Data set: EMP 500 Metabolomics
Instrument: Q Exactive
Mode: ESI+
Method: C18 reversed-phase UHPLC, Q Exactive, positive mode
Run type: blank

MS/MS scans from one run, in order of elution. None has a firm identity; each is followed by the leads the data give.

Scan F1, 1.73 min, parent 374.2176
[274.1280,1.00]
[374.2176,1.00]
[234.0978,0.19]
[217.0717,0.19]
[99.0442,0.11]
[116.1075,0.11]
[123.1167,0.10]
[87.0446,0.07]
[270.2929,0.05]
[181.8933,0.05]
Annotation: Tentative composition C18H32NO7+.

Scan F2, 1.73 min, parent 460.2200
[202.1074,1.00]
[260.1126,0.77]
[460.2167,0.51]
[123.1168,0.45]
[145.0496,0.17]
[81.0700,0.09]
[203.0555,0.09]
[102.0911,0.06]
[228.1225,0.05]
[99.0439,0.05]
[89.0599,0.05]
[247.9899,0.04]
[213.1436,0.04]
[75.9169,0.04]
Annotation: Tentative composition C21H34NO10+.
Candidates for C21H33NO10 [M+H]+, with the chance of each: CC1(C)CC(OC(=O)CCC(=O)O)CC(C)(C)N1CCOC(=O)CCC(=O)OCC(=O)O (in silico) (11%) | not listed (89%)

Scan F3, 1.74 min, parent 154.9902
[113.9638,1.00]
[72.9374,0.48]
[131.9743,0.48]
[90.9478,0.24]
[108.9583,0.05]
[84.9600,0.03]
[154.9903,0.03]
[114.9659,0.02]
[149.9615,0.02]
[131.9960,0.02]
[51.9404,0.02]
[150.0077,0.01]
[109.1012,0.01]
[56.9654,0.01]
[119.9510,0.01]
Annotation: Reads as inorganic or metal-containing ion.

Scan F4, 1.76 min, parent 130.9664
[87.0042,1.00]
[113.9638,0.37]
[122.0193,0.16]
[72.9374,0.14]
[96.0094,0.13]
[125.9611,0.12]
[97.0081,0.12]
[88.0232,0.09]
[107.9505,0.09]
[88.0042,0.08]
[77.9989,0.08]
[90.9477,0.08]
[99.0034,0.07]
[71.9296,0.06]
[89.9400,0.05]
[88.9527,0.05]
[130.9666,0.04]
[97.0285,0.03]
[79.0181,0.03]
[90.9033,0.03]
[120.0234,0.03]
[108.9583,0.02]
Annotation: Probably not a sample metabolite as such: iron adduct ion, FeC2H5NO2+.

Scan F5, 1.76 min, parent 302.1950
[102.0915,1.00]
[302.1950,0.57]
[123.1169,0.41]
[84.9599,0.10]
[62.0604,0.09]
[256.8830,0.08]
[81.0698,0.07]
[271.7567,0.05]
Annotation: Tentatively CC1(C)CC(OC(=O)CCC(=O)O)CC(C)(C)N1CCO (C15H27NO5, [M+H]+).
Candidates for C15H27NO5 [M+H]+, with the chance of each: CC1(C)CC(OC(=O)CCC(=O)O)CC(C)(C)N1CCO (63%) | CC1(C)CC(O)CC(C)(C)N1CCOC(=O)CCC(=O)O (5%) | CCON1C(C)(C)CC(OC(=O)CCC(=O)O)CC1(C)C (4%) | CC(O)N1C(C)(C)CC(OC(=O)CCC(=O)O)CC1(C)C (3%) | not listed (25%)

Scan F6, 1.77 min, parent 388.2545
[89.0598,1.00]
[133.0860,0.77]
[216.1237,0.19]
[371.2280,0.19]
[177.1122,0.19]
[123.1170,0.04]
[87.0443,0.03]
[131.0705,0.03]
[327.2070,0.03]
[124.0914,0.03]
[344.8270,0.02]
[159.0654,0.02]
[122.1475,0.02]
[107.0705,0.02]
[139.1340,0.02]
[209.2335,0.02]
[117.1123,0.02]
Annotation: Likely Octaethylene glycol, OCCOCCOCCOCCOCCOCCOCCOCCO (C16H34O9, [M+NH4]+). Likely class: Organooxygen compounds.
Candidates for C16H34O9 [M+NH4]+, with the chance of each: Octaethylene glycol, OCCOCCOCCOCCOCCOCCOCCOCCO (89%) | not listed (11%)

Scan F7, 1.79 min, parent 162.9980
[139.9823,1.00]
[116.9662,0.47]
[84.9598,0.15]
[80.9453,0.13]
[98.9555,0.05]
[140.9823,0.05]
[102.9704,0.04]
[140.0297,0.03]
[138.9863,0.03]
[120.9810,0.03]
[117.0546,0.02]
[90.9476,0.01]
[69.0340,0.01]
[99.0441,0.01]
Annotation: Reads as inorganic or metal-containing ion.

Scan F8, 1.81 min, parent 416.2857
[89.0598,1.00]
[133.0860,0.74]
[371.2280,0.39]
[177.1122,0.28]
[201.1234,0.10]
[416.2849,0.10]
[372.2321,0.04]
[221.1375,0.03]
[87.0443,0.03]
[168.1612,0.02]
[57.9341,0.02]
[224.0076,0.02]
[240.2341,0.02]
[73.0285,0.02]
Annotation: Ion C18H42NO9+, likely [M+NH4]+ of C18H38O9; structure open. Likely class: Organooxygen compounds.
Candidates for C18H38O9 [M+NH4]+, with the chance of each: 3,6,9,12,15,18,21,24-octaoxahexacosan-1-ol, CCOCCOCCOCCOCCOCCOCCOCCOCCO (41%) | not listed (59%)

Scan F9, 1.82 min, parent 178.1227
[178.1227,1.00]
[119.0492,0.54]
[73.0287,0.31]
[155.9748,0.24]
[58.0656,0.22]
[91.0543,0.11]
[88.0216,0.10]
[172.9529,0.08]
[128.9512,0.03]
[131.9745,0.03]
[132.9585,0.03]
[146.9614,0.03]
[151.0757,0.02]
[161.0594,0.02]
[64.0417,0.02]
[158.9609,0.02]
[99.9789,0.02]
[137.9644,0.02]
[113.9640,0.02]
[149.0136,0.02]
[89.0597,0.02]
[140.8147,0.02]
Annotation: Tentatively trimethyl(phenacyl)azanium, C[N+](C)(C)CC(=O)c1ccccc1 (C11H16NO, [M]+).
Candidates for C11H16NO [M]+, with the chance of each: trimethyl(phenacyl)azanium, C[N+](C)(C)CC(=O)c1ccccc1 (54%) | not listed (46%)

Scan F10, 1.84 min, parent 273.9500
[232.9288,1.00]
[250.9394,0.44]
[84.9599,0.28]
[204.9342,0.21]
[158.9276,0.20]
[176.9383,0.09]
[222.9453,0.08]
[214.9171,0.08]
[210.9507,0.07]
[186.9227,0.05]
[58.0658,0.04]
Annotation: Reads as inorganic or metal-containing ion.

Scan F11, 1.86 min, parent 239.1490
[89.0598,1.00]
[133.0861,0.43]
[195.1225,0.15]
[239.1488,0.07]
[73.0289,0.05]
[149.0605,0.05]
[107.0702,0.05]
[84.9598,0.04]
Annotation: [M+H]+ of C10H22O6; probably pentaethylene glycol, OCCOCCOCCOCCOCCO or a near isomer. Likely class: Organooxygen compounds.
Candidates for C10H22O6 [M+H]+, with the chance of each: pentaethylene glycol, OCCOCCOCCOCCOCCO (43%) | not listed (57%)

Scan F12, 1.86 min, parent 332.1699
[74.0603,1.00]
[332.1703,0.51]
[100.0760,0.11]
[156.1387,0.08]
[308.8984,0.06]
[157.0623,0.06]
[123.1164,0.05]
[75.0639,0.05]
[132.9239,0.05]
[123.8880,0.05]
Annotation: Tentative composition C15H26NO7+.

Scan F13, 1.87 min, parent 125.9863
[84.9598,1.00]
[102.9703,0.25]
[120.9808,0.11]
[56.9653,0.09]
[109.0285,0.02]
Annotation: Probably not a sample metabolite as such: calcium adduct ion, CaC3H4NO2+.

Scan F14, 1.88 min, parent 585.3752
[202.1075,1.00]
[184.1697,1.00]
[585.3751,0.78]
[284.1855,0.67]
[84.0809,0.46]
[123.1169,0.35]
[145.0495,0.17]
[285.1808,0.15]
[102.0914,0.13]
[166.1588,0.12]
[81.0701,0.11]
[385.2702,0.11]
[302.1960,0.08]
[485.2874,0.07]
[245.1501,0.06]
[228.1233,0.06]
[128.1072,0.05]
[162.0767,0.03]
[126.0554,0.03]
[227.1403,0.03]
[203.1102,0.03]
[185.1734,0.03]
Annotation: Tentative composition C30H53N2O9+. A better scan would help confirm this.

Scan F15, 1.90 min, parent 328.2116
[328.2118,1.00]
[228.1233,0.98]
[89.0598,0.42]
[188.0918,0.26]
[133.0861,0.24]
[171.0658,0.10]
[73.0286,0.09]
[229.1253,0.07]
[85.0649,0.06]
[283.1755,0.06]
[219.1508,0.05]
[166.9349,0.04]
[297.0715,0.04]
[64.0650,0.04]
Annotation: Tentative composition C17H30NO5+.

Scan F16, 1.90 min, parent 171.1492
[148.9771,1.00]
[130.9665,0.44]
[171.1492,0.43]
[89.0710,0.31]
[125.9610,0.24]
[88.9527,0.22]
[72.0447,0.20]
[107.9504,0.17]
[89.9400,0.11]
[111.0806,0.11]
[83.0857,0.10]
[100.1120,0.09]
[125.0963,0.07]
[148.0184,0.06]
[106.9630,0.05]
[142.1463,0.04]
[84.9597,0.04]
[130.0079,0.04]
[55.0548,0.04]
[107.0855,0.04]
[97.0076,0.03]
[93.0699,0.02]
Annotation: Tentative composition C9H19N2O+. Some main peaks are unassigned, so the spectrum may be mixed.

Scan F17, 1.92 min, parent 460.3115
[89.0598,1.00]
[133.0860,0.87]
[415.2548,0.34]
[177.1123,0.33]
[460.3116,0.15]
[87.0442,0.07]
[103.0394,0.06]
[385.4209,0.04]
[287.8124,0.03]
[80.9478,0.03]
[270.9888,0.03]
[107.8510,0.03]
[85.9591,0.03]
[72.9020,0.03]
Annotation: Tentatively PEG-10EO, CCOCCOCCOCCOCCOCCOCCOCCOCCOCCO (C20H42O10, [M+NH4]+). Likely class: Organooxygen compounds.
Candidates for C20H42O10 [M+NH4]+, with the chance of each: PEG-10EO, CCOCCOCCOCCOCCOCCOCCOCCOCCOCCO (53%) | not listed (47%)

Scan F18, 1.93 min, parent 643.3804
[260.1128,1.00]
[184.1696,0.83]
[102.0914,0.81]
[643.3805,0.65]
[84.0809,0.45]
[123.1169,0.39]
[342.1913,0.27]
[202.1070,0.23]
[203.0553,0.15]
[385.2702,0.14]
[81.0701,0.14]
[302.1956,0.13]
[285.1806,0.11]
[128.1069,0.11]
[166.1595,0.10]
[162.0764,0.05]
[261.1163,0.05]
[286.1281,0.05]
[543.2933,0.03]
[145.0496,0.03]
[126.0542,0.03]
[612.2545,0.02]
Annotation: Small ions: 166.1595 C11H20N+, 123.1169 C9H15+, 84.0809 C5H10N+, 81.0701 C6H9+. Possible markers: 84.0809 (lysine or pipecolate immonium).

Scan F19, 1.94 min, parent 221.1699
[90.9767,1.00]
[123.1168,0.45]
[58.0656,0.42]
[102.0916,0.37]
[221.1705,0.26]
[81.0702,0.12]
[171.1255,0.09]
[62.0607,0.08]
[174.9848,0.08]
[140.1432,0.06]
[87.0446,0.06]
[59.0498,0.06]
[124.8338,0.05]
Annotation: Small ions: 62.0607 C2H8NO+, 59.0498 C3H7O+, 58.0656 C3H8N+.

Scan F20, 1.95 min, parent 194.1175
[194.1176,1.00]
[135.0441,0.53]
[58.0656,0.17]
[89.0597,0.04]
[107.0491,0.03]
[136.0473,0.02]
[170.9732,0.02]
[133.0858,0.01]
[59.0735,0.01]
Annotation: Ion C11H16NO2+, likely [M]+ of C11H16NO2; structure open.
Candidates for C11H16NO2 [M]+, with the chance of each: (4-carboxyphenyl)methyl-trimethylazanium, C[N+](C)(C)Cc1ccc(C(=O)O)cc1 (57%) | (3-carboxyphenyl)methyl-trimethylazanium, C[N+](C)(C)Cc1cccc(C(=O)O)c1 (6%) | not listed (37%)

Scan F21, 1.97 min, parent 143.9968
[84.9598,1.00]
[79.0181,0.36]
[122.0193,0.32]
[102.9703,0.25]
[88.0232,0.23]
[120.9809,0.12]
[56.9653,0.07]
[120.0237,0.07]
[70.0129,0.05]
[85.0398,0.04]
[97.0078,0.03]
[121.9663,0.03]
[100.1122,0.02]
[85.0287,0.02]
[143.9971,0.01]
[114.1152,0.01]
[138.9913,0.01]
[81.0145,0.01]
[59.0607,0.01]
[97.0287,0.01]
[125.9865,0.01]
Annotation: Reads as inorganic or metal-containing ion. A better scan would help confirm this.

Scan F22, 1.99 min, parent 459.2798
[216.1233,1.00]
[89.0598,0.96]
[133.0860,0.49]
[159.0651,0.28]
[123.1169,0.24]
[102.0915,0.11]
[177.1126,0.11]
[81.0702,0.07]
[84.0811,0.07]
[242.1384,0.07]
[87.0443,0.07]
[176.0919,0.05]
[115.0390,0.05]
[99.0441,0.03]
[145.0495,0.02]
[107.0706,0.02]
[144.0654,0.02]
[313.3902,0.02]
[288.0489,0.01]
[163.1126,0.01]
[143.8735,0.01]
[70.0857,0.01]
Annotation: Composition C20H43O11+; not identified further.
